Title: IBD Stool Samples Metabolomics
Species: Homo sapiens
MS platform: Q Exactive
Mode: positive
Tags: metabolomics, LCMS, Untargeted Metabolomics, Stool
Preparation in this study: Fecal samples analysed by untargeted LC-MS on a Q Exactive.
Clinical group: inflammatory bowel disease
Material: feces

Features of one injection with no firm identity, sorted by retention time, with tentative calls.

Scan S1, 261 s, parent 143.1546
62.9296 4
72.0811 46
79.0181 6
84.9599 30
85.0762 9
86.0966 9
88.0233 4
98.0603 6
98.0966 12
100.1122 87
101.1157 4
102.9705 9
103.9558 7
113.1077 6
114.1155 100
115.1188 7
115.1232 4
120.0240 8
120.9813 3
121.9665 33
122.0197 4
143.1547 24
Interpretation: Ion C8H19N2+, likely [M+H]+ of C8H18N2; structure open.
Assigned peaks: 143.1547: C8H19N2+ (precursor); 113.1077: C6H13N2+ (C2H6 lost); 100.1122: C6H14N+ (C2H5N lost); 98.0966: C6H12N+ (C2H7N lost); 86.0966: C5H12N+ (C3H7N lost); 85.0762: C4H9N2+ (C4H10 lost); 72.0811: C4H10N+ (C4H9N lost)

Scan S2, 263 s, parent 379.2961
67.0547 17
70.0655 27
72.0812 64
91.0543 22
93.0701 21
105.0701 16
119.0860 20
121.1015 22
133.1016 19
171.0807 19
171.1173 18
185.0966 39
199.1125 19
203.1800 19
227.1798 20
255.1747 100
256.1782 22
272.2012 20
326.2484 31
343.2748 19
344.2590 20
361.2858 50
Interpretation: Ion C22H39N2O3+, likely [M+H]+ of C22H38N2O3; structure open.
Assigned peaks: 361.2858: C22H37N2O2+ (H2O lost); 344.2590: C22H34NO2+ (H2O + NH3 lost); 343.2748: C22H35N2O+ (2 H2O lost); 326.2484: C22H32NO+ (2 H2O + NH3 lost); 203.1800: C15H23+ (C7H16N2O3 lost); 199.1125: C14H15O+ (C8H24N2O2 lost); 185.0966: C13H13O+ (C9H26N2O2 lost); 171.1173: C13H15+; 171.0807: C12H11O+; 133.1016: C10H13+; 121.1015: C9H13+; 119.0860: C9H11+; 105.0701: C8H9+; 93.0701: C7H9+; 91.0543: C7H7+; 72.0812: C4H10N+; 70.0655: C4H8N+; 67.0547: C5H7+

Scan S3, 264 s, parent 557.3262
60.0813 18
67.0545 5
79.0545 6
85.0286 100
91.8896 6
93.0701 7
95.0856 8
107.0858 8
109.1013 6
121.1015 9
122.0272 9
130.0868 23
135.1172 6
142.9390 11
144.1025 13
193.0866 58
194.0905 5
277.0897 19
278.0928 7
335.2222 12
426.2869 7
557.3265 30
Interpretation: Low-mass fragments fit 144.1025 C7H14NO2+, 135.1172 C10H15+, 130.0868 C6H12NO2+, 121.1015 C9H13+, 109.1013 C8H13+, 107.0858 C8H11+, 95.0856 C7H11+, 93.0701 C7H9+, 85.0286 C4H5O2+, 79.0545 C6H7+, 67.0545 C5H7+, 60.0813 C3H10N+. Often a marker: 85.0286 (the acylcarnitine marker); isomers are possible. Ranked ion formulas (unconfirmed): C28H49N2O7S+ (89% of fragment height). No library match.

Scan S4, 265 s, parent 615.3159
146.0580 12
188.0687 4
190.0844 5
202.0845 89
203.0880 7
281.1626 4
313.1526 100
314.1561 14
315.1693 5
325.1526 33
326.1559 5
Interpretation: Likely Urobilinogen, CCC1=C(C)C(Cc2[nH]c(Cc3[nH]c(CC4NC(=O)C(C)=C4CC)c(C)c3CCC(=O)O)c(CCC(=O)O)c2C)NC1=O (C33H44N4O6, [M+Na]+). Class: Tetrapyrroles and derivatives.
Assigned peaks: 325.1526: C17H22N2NaO3+; 315.1693: C16H24N2NaO3+; 313.1526: C16H22N2NaO3+; 281.1626: C16H22N2NaO+; 202.0845: C10H13NNaO2+; 190.0844: C9H13NNaO2+; 188.0687: C9H11NNaO2+; 146.0580: C7H9NNaO+
Chance of each structure for C33H44N4O6 [M+Na]+: Urobilinogen, CCC1=C(C)C(Cc2[nH]c(Cc3[nH]c(CC4NC(=O)C(C)=C4CC)c(C)c3CCC(=O)O)c(CCC(=O)O)c2C)NC1=O 73%; CCC1=C(C)C(Cc2[nH]c(Cc3[nH]c(CC4NC(=O)C(CC)=C4C)c(C)c3CCC(=O)O)c(CCC(=O)O)c2C)NC1=O 8%; other 19%

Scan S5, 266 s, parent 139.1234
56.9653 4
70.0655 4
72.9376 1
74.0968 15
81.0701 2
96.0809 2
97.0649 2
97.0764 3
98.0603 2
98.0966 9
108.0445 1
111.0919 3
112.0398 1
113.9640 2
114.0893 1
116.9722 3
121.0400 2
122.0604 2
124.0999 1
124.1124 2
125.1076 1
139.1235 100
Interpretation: Ion formula probably C8H15N2+. A better scan would help confirm this.
Assigned peaks: 139.1235: C8H15N2+ (precursor); 125.1076: C7H13N2+ (CH2 lost); 111.0919: C6H11N2+ (C2H4 lost); 98.0966: C6H12N+ (C2H3N lost); 97.0764: C5H9N2+ (C3H6 lost); 96.0809: C6H10N+ (C2H5N lost); 81.0701: C6H9+ (C2H6N2 lost); 74.0968: C4H12N+ (C4H3N lost); 70.0655: C4H8N+ (C4H7N lost)

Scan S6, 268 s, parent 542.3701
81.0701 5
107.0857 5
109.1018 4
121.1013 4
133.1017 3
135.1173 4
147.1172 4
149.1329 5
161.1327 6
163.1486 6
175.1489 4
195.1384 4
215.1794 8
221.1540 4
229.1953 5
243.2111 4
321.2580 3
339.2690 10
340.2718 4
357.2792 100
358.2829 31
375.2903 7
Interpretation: Ion C29H52NO8+, likely [M+NH4]+ of C29H48O8; structure open. Much of the strong signal is not assigned to this ion.

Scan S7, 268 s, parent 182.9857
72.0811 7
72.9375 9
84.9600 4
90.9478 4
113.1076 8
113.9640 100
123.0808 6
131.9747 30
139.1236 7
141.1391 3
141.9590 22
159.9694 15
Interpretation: Likely inorganic or metal-containing ion.

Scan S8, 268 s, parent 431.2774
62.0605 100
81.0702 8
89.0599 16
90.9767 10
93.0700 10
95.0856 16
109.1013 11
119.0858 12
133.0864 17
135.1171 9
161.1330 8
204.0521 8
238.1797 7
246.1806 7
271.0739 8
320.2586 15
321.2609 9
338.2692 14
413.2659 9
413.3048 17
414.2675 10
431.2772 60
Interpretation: Ion formula C24H40NaO5+; adduct and structure open. A better scan would help confirm this. Much of the strong signal is not assigned to this ion.

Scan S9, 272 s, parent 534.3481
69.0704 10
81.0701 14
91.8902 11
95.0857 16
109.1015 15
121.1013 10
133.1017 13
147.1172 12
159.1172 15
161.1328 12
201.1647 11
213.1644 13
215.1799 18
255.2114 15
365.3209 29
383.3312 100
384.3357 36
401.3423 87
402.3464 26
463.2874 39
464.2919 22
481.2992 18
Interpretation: Ion C27H52NO7S+, likely [M+NH4]+ of C27H48O7S; structure open.

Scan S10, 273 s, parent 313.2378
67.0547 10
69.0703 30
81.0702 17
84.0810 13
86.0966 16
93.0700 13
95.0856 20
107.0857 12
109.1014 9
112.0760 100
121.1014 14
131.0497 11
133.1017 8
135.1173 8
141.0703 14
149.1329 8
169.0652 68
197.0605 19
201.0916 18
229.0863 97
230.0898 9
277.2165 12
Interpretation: Mass differences fit 2 H2O to 277.2165. Low-mass fragments fit 149.1329 C11H17+, 135.1173 C10H15+, 121.1014 C9H13+, 112.0760 C6H10NO+, 109.1014 C8H13+, 107.0857 C8H11+, 95.0856 C7H11+, 93.0700 C7H9+, 86.0966 C5H12N+, 84.0810 C5H10N+, 81.0702 C6H9+, 69.0703 C5H9+, 67.0547 C5H7+. Often a marker: 86.0966 (leucine or isoleucine immonium); isomers are possible. No confident formula. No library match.

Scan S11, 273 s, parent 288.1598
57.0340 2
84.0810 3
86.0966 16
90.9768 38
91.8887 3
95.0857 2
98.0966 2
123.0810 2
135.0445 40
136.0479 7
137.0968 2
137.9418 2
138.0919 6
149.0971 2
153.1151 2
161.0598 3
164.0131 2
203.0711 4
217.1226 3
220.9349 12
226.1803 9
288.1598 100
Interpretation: Likely Piperanine, O=C(C=CCCc1ccc2c(c1)OCO2)N1CCCCC1 (C17H21NO3, [M+H]+).
Assigned peaks: 288.1598: C17H22NO3+ (precursor); 217.1226: C14H17O2+ (C3H5NO lost); 203.0711: C12H11O3+ (piece *C(=O)C=CCCc1ccc2c(c1)OCO2); 161.0598: C10H9O2+ (C7H13NO lost); 149.0971: C10H13O+ (C7H9NO2 lost); 138.0919: C8H12NO+ (piece *C=CC(=O)N1CCCCC1); 137.0968: C9H13O+ (C8H9NO2 lost); 135.0445: C8H7O2+ methylenedioxybenzyl or methoxybenzoyl; 123.0810: C8H11O+ (C9H11NO2 lost); 98.0966: C6H12N+ (C11H10O3 lost); 95.0857: C7H11+ (C10H11NO3 lost); 86.0966: C5H12N+ (piece *N1CCCCC1); 84.0810: C5H10N+ tetrahydropyridinium (piperidine type); 57.0340: C3H5O+
Chance of each structure for C17H21NO3 [M+H]+: Piperanine, O=C(C=CCCc1ccc2c(c1)OCO2)N1CCCCC1 84%; other 16%

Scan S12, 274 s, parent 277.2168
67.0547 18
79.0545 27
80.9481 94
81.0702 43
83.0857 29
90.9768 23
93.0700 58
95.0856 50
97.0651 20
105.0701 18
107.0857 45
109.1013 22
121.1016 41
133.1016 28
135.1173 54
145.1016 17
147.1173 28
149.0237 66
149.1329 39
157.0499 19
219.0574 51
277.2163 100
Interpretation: Ion formula C18H29O2+; adduct and structure open.
Assigned peaks: 277.2163: C18H29O2+ (precursor); 149.1329: C11H17+ (C7H12O2 lost); 147.1173: C11H15+ (C7H14O2 lost); 145.1016: C11H13+ (C7H16O2 lost); 135.1173: C10H15+ (C8H14O2 lost); 133.1016: C10H13+ (C8H16O2 lost); 121.1016: C9H13+ (C9H16O2 lost); 109.1013: C8H13+ (C10H16O2 lost); 107.0857: C8H11+ (C10H18O2 lost); 105.0701: C8H9+ (C10H20O2 lost); 97.0651: C6H9O+ (C12H20O lost); 95.0856: C7H11+ (C11H18O2 lost); 93.0700: C7H9+ (C11H20O2 lost); 83.0857: C6H11+ (C12H18O2 lost); 81.0702: C6H9+ (C12H20O2 lost); 79.0545: C6H7+ (C12H22O2 lost); 67.0547: C5H7+

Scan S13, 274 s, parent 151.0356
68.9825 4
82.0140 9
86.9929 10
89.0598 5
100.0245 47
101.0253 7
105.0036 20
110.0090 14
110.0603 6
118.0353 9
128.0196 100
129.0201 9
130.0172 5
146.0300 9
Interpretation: Probably not a sample metabolite as such: magnesium adduct ion, MgC5H7N2O2+.

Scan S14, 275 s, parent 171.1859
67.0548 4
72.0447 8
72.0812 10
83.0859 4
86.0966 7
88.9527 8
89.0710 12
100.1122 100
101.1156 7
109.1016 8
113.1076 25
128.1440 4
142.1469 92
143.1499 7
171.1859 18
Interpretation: Ion C10H23N2+, likely [M+H]+ of C10H22N2; structure open.
Assigned peaks: 171.1859: C10H23N2+ (precursor); 128.1440: C8H18N+ (C2H5N lost); 113.1076: C6H13N2+ (C4H10 lost); 100.1122: C6H14N+ (C4H9N lost); 86.0966: C5H12N+ (C5H11N lost); 83.0859: C6H11+ (C4H12N2 lost); 72.0812: C4H10N+ (C6H13N lost); 67.0548: C5H7+ (C5H16N2 lost)
Chance of each structure for C10H22N2 [M+H]+: N,N,N',N'-tetraethylethene-1,2-diamine, CCN(C=CN(CC)CC)CC 17%; other 83%

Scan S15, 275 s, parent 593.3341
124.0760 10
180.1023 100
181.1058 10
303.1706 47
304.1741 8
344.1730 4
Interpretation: Tentatively Urobilinogen, CCC1=C(C)C(Cc2[nH]c(Cc3[nH]c(CC4NC(=O)C(C)=C4CC)c(C)c3CCC(=O)O)c(CCC(=O)O)c2C)NC1=O (C33H44N4O6, [M+H]+). Class: Tetrapyrroles and derivatives.
Assigned peaks: 303.1706: C17H23N2O3+; 180.1023: C10H14NO2+; 124.0760: C7H10NO+
Chance of each structure for C33H44N4O6 [M+H]+: Urobilinogen, CCC1=C(C)C(Cc2[nH]c(Cc3[nH]c(CC4NC(=O)C(C)=C4CC)c(C)c3CCC(=O)O)c(CCC(=O)O)c2C)NC1=O 65%; CCC1=C(C)C(Cc2[nH]c(Cc3[nH]c(CC4NC(=O)C(CC)=C4C)c(C)c3CCC(=O)O)c(CCC(=O)O)c2C)NC1=O 6%; other 29%

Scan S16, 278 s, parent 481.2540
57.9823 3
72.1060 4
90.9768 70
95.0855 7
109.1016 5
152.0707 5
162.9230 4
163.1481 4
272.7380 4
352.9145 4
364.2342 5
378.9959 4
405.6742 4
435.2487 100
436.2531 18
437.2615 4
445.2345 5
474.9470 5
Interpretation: Mass differences fit CH2O2 to 435.2487. Low-mass fragments fit 109.1016 C8H13+, 95.0855 C7H11+. No confident formula. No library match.

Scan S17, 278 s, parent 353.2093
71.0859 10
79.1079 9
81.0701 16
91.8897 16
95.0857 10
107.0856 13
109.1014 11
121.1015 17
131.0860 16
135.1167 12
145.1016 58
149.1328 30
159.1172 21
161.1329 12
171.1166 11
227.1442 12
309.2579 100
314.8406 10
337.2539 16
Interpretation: Ion C18H34KO4+, likely [M+K]+ of C18H34O4; structure open. Another ion of the same compound would help confirm this.
Assigned peaks: 171.1166: C13H15+ (C5H19KO4 lost); 161.1329: C12H17+ (C6H17KO4 lost); 159.1172: C12H15+ (C6H19KO4 lost); 149.1328: C11H17+; 145.1016: C11H13+; 135.1167: C10H15+; 131.0860: C10H11+; 121.1015: C9H13+; 109.1014: C8H13+; 107.0856: C8H11+; 95.0857: C7H11+; 81.0701: C6H9+; 71.0859: C5H11+

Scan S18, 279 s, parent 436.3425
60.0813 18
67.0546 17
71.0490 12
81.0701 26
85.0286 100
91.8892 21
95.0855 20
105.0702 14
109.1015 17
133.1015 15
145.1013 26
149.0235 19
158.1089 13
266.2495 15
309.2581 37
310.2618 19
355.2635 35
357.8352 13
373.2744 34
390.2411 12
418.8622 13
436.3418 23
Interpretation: Ion formula probably C26H46NO4+. A better scan would help confirm this.
Assigned peaks: 436.3418: C26H46NO4+ (precursor); 373.2744: C24H37O3+ (C2H9NO lost); 355.2635: C24H35O2+ (C2H11NO2 lost); 309.2581: C23H33+ (C3H13NO4 lost); 158.1089: C12H14+•; 149.0235: C8H5O3+; 145.1013: C11H13+; 133.1015: C10H13+; 109.1015: C8H13+; 105.0702: C8H9+; 95.0855: C7H11+; 85.0286: C4H5O2+; 81.0701: C6H9+; 71.0490: C4H7O+; 67.0546: C5H7+; 60.0813: C3H10N+

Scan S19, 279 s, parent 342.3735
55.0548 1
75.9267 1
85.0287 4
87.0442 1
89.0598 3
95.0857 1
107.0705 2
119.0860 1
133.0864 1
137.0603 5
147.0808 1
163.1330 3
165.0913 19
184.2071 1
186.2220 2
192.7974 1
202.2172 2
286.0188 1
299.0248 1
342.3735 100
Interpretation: Ion formula probably C22H48NO+. The call may need more than this one scan.

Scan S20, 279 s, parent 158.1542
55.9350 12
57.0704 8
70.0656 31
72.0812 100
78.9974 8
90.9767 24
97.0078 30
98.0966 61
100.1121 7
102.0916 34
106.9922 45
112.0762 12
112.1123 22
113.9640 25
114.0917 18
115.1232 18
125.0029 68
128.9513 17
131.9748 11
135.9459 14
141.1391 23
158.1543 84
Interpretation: Ion formula probably C9H20NO+.

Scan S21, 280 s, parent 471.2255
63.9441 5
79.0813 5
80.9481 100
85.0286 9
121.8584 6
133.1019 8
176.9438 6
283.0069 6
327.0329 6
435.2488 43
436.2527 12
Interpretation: Mass differences fit HCl to 435.2488. Low-mass fragments fit 133.1019 C10H13+, 85.0286 C4H5O2+. No confident formula. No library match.

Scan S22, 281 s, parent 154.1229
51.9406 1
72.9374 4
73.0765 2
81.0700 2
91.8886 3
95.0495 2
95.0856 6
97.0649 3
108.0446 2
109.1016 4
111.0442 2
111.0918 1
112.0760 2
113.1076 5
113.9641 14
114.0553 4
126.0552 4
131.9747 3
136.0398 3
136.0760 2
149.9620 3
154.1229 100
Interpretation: Ion formula probably C9H16NO+.
